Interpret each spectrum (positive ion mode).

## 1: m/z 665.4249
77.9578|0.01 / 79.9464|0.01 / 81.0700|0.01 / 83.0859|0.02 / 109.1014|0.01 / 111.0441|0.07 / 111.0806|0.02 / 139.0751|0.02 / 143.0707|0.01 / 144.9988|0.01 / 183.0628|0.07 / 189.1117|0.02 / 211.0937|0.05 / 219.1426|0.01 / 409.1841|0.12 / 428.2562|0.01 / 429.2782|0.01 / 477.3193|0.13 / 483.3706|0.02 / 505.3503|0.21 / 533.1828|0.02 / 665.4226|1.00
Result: Fragments with one fitting formula: 143.0707 C7H11O3+, 111.0806 C7H11O+, 111.0441 C6H7O2+, 109.1014 C8H13+, 83.0859 C6H11+, 81.0700 C6H9+. Formula: undetermined. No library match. tR 12.2 min.

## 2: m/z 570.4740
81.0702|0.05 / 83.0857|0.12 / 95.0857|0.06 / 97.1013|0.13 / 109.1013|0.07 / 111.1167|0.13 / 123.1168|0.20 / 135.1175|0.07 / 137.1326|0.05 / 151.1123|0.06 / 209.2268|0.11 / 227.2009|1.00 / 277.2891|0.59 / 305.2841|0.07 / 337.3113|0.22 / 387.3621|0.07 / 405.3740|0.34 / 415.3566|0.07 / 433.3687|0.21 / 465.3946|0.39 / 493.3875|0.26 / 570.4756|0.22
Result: Best ion formula, uncertain: C33H64NO6+. tR 12.0 min.

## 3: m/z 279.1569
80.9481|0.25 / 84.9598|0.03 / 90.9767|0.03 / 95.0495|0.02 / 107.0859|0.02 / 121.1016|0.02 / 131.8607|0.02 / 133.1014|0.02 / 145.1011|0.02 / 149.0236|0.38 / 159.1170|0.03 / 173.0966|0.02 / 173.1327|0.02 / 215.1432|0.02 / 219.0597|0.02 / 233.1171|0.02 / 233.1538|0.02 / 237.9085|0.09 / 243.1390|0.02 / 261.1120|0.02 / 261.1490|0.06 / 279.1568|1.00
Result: Composition C14H24NaO4+; not identified further. Another ion of the same compound would help confirm this. tR 14.7 min.

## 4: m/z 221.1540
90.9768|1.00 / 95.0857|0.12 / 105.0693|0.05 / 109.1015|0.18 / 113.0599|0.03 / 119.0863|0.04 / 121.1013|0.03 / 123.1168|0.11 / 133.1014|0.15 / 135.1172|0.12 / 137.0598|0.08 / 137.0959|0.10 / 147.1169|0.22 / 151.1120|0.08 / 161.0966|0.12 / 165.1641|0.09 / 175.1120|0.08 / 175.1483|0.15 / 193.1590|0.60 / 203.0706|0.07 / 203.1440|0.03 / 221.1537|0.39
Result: Neutral losses: CO to 193.1590, CH2O2 to 175.1483. Composition C14H21O2+; not identified further. tR 14.5 min.

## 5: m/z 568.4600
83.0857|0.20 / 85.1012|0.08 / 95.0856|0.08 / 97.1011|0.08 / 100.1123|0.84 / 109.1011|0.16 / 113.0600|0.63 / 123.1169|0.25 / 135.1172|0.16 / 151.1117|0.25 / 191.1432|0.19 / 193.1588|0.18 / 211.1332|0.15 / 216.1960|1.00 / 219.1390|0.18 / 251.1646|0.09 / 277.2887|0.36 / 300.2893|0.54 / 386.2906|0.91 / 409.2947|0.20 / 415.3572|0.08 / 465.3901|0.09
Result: Fragments with one fitting formula: 113.0600 C6H9O2+, 109.1011 C8H13+, 100.1123 C6H14N+, 97.1011 C7H13+, 95.0856 C7H11+, 85.1012 C6H13+, 83.0857 C6H11+. Candidate ion formulas, none certain: C33H62NO6+, score 0.46. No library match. tR 12.0 min.

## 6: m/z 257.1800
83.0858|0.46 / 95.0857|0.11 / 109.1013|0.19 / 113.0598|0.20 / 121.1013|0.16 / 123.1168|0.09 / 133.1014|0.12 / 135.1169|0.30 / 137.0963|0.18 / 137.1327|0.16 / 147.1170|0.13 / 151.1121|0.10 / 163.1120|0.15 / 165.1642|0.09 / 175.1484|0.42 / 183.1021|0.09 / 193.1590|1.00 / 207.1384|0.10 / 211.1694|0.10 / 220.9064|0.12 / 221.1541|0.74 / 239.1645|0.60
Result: Fragments with one fitting formula: 165.1642 C12H21+, 137.1327 C10H17+, 95.0857 C7H11+, 83.0858 C6H11+. Formula: undetermined. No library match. tR 13.2 min.

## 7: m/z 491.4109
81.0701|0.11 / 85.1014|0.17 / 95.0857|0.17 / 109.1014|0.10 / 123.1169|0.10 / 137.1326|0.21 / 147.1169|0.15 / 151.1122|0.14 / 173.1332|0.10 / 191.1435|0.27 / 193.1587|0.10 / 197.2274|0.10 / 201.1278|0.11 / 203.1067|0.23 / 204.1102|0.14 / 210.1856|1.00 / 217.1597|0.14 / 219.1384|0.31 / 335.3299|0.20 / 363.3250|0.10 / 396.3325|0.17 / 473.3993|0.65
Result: Neutral losses: H2O to 473.3993. Best ion formula, uncertain: C31H55O4+. tR 12.3 min.

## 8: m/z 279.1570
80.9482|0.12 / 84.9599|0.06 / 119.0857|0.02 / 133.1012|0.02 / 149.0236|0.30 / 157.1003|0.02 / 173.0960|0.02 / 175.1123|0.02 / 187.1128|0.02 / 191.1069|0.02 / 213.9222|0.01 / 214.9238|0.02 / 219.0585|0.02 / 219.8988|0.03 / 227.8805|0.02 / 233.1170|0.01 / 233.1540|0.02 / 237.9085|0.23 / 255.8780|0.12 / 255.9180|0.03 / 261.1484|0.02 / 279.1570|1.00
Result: Composition C14H24NaO4+; not identified further. Another ion of the same compound would help confirm this. tR 13.6 min.

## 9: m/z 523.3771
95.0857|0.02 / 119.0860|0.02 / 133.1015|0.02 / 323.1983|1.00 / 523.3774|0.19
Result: Best ion formula, uncertain: C32H52NaO4+. Another ion of the same compound would help confirm this. tR 12.5 min.

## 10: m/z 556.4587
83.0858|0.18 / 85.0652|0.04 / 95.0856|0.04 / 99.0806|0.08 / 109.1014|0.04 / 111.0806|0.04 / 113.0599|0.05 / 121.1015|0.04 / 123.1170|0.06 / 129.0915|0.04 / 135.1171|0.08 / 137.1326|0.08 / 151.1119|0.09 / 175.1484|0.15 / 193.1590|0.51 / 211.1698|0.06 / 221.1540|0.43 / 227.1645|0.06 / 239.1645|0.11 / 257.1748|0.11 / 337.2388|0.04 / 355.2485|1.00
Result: Fragments with one fitting formula: 137.1326 C10H17+, 113.0599 C6H9O2+, 99.0806 C6H11O+, 83.0858 C6H11+. Candidate ion formulas, none certain: C32H62NO6+, score 0.80. The first would be C32H58O6 as [M+NH4]+. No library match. tR 12.2 min.

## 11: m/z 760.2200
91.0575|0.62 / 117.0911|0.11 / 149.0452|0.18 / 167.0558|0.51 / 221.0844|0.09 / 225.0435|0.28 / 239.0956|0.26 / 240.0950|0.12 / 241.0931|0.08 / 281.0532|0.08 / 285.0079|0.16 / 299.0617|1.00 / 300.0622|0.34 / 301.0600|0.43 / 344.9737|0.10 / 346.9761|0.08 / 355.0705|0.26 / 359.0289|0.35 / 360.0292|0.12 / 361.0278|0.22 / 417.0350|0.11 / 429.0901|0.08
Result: Likely siloxane background ion. tR 12.7 min.

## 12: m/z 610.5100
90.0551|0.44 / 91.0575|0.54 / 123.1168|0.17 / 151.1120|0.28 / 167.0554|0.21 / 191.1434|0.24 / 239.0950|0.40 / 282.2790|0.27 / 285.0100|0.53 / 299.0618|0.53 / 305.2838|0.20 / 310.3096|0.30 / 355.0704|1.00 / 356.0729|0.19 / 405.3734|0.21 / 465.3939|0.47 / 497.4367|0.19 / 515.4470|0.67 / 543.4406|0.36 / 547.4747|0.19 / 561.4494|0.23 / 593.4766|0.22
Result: Fragments with one fitting formula: 90.0551 C3H8NO2+. Formula: undetermined. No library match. tR 12.3 min.

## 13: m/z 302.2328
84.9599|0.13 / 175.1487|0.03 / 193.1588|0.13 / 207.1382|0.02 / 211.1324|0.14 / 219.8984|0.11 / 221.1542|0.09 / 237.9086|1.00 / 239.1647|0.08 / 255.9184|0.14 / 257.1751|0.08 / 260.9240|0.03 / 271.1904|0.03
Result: Ion C16H32NO4+, likely [M+NH4]+ of C16H28O4; structure open. Much of the strong signal is not assigned to this ion. tR 13.3 min.

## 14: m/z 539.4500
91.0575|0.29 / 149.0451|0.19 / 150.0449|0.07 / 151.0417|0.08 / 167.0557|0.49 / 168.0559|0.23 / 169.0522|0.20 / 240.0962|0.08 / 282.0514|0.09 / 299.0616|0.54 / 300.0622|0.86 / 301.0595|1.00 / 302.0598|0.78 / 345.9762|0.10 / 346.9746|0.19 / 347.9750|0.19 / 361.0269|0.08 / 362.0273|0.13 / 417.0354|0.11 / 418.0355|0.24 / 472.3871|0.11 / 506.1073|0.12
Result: Best ion formula, uncertain: C32H60NO5+. The selected precursor is its M+1 isotope peak. tR 12.1 min.

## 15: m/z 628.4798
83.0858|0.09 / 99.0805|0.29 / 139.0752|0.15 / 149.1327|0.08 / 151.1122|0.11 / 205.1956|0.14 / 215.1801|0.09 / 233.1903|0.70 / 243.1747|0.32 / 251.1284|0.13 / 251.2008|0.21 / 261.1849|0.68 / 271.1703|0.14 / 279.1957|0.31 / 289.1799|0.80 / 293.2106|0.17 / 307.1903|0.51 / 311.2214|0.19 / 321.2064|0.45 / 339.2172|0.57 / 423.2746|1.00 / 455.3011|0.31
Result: Ion C35H66NO8+, likely [M+NH4]+ of C35H62O8; structure open. tR 12.0 min.

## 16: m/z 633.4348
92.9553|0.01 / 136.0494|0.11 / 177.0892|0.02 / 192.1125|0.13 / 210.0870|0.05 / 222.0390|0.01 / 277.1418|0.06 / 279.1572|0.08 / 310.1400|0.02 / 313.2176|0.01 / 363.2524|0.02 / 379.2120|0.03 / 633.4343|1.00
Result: Ion C35H62NaO8+, likely [M+Na]+ of C35H62O8; structure open. Another ion of the same compound would help confirm this. tR 12.0 min.

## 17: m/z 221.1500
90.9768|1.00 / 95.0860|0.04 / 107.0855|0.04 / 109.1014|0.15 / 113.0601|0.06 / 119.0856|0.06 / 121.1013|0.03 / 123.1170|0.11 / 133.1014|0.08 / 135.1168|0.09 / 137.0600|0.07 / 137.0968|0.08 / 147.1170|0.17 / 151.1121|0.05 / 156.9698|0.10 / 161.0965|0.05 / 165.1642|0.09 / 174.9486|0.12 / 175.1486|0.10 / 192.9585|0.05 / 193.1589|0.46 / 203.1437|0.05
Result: Fragments with one fitting formula: 165.1642 C12H21+, 113.0601 C6H9O2+, 109.1014 C8H13+. Formula: undetermined. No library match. tR 13.2 min.

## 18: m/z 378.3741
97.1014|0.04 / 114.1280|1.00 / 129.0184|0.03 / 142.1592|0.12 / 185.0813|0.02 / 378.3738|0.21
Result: Ion C25H48NO+, likely [M+H]+ of C25H47NO; structure open. tR 12.7 min.
Possible structures for C25H47NO [M+H]+ (probability): N-heptyloctadeca-9,12-dienamide, CCCCCC=CCC=CCCCCCCCC(=O)NCCCCCCC, p=0.10; 1-(azocan-1-yl)octadec-2-en-1-one, CCCCCCCCCCCCCCCC=CC(=O)N1CCCCCCC1, p=0.06; none of these, p=0.84

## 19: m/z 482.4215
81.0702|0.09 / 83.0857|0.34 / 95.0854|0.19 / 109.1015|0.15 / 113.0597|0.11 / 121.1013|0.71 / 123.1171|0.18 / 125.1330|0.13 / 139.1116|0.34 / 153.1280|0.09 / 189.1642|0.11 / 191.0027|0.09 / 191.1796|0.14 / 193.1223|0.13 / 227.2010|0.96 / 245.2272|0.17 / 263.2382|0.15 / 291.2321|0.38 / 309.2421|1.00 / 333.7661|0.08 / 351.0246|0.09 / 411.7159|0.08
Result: Best ion formula, uncertain: C29H56NO4+. Another ion of the same compound would help confirm this. tR 12.3 min.

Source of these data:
Source given for the study: environmental samples
Acquired on: Q Exactive
Study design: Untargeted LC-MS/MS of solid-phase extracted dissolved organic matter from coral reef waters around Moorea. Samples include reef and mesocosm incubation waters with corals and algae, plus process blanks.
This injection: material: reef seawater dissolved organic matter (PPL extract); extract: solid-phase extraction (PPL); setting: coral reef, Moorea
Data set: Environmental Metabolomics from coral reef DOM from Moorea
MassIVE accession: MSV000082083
